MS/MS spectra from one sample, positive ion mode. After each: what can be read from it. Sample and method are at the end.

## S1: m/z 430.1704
285.112 : 20 C17H17O4+, 289.106 : 22, 303.122 : 35 C17H19O5+, 313.107 : 19 C18H17O5+, 317.102 : 20 C17H17O6+, 321.133 : 24 C17H21O6+, 331.117 : 39 C18H19O6+ loss of CH9NO4, 331.154 : 21, 335.112 : 26 C17H19O7+ loss of C2H9NO3, 349.129 : 70 C18H21O7+ loss of CH7NO3,
359.112 : 30 C19H19O7+ loss of H9NO3, 359.151 : 32, 367.139 : 36 C18H23O8+ loss of CH5NO2, 377.121 : 72, 377.165 : 36, 395.131 : 100, 395.173 : 29, 413.141 : 37
ID: Likely formula C19H24O10 ([M+NH4]+, ion C19H28NO10+). Confidence 0.95. RT = 262 s

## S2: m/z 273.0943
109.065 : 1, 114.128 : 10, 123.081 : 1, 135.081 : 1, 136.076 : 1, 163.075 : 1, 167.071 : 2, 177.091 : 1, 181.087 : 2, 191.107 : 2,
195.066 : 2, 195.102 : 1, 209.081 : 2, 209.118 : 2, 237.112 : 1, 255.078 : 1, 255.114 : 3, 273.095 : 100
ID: Best ion formula, uncertain: C10H18NaO7+. Another ion of the same compound would help confirm this. RT = 245 s

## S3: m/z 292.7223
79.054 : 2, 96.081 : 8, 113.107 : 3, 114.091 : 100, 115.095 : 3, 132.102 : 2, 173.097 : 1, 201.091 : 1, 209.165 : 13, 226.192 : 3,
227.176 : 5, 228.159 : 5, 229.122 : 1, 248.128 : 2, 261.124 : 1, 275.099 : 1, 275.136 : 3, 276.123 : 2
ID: No annotation. RT = 262 s

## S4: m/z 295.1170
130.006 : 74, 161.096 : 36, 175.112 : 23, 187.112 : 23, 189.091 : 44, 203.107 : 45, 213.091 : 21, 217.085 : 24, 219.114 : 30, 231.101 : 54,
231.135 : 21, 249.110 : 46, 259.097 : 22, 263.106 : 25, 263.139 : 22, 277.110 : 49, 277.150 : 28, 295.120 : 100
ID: Mass differences fit 2 H2O to 259.097, CH2O2 + H2O to 231.101. RT = 254 s

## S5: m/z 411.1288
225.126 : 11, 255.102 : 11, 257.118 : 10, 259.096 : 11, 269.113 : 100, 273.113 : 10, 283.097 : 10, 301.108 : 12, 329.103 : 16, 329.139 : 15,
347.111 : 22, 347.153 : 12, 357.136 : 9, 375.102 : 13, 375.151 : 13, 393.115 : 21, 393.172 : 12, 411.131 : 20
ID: Best ion formula, uncertain: C19H23O10+. A better scan would help confirm this. RT = 228 s

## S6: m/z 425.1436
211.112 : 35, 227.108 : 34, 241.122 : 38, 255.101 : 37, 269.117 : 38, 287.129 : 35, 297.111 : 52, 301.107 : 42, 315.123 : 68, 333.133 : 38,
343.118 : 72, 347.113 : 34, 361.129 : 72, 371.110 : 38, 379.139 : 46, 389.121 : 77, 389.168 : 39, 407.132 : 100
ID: Mass differences fit CH2O2 to 379.139. RT = 250 s

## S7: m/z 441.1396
109.065 : 43 C7H9O+, 227.107 : 43 C15H15O2+, 243.103 : 45 C15H15O3+, 287.128 : 45 C17H19O4+, 289.107 : 44 C16H17O5+, 313.106 : 59 C18H17O5+, 317.103 : 42 C17H17O6+, 331.119 : 61 C18H19O6+, 341.102 : 48 C19H17O6+, 349.129 : 42 C18H21O7+ loss of C2H4O4,
359.111 : 80, 359.152 : 74, 377.122 : 100, 387.146 : 42, 405.110 : 81, 405.166 : 69, 423.121 : 73, 423.174 : 48
ID: Likely formula C20H24O11 ([M+H]+, ion C20H25O11+). Class: Prenol lipids. Confidence 0.75. RT = 238 s

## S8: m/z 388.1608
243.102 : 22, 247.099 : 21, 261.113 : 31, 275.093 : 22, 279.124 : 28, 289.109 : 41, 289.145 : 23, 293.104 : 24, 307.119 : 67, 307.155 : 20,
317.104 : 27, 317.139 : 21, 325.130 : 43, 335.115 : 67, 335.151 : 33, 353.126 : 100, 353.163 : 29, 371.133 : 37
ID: Best ion formula, uncertain: C17H26NO9+. Another ion of the same compound would help confirm this. RT = 234 s

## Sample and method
Source given for the study: environmental samples
Acquired on: Q-Exactive
Study design: Non-targeted LC-MS/MS of dissolved organic matter extracts from seawater at a pier. Runs appear to cover different sample volumes or extraction amounts (100, 500, 1000, 1L1g) with five replicates each plus blanks.
Preparation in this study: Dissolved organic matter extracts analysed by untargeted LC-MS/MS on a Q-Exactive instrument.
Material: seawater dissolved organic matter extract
Method: Q-Exactive LC-MS/MS
Study: DOM Scripps Pier - 02162016
Keywords: dissolved organic matter, metabolomics, non-targted LC-MS/MS
